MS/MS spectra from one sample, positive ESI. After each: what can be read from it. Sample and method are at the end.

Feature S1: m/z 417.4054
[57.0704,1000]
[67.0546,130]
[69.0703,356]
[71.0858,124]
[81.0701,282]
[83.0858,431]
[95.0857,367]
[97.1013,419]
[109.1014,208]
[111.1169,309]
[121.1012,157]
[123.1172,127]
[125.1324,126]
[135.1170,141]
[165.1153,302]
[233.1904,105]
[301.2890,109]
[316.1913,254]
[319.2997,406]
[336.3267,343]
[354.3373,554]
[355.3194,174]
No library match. No formula scored well. Low-mass fragments fit 135.1170 C10H15+, 125.1324 C9H17+, 123.1172 C9H15+, 121.1012 C9H13+, 111.1169 C8H15+, 109.1014 C8H13+, 97.1013 C7H13+, 95.0857 C7H11+, 83.0858 C6H11+, 81.0701 C6H9+, 71.0858 C5H11+, 69.0703 C5H9+, 67.0546 C5H7+, 57.0704 C4H9+. Eluted at 4.5 min.

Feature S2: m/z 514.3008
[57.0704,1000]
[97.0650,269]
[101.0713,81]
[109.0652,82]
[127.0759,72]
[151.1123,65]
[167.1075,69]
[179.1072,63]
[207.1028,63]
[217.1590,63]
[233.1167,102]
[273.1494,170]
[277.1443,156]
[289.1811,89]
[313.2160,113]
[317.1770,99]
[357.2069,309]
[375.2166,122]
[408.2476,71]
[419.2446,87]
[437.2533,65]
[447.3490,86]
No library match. No formula scored well. Low-mass fragments fit 101.0713 C4H9N2O+, 57.0704 C4H9+. Eluted at 4.5 min.

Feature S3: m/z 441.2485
[57.0704,1000] = C4H9+
[107.0857,64] = C8H11+
[119.0858,167] = C9H11+
[121.1012,60] = C9H13+
[135.1171,103] = C10H15+
[145.1013,79] = C11H13+
[147.1169,168] = C11H15+
[149.0966,59] = C10H13O+
[151.1120,155] = C10H15O+
[153.0548,392] = C8H9O3+
[163.1120,381] = C11H15O+
[191.1069,374] = C12H15O2+
[209.1175,654] = C12H17O3+
[219.1747,319] = C15H23O+
[233.1543,78] = C15H21O2+
[247.1696,190] = C16H23O2+
[248.1770,347] = C16H24O2+•
[265.1798,285] = C16H25O3+
[377.2334,124] = C22H33O5+ loss of CH2O2 + H2O
[405.2271,86] = C23H33O6+ loss of 2 H2O
[423.2376,79] = C23H35O7+ loss of H2O
[441.2467,55] = C23H37O8+ precursor
Ion formula probably C23H37O8+. Eluted at 4.5 min.

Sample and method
Source given for the study: environmental samples
Acquired on: Q Exactive
Preparation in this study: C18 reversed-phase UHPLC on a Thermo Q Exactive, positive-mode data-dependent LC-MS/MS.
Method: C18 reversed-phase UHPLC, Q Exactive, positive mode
Project: EMP 500 Metabolomics
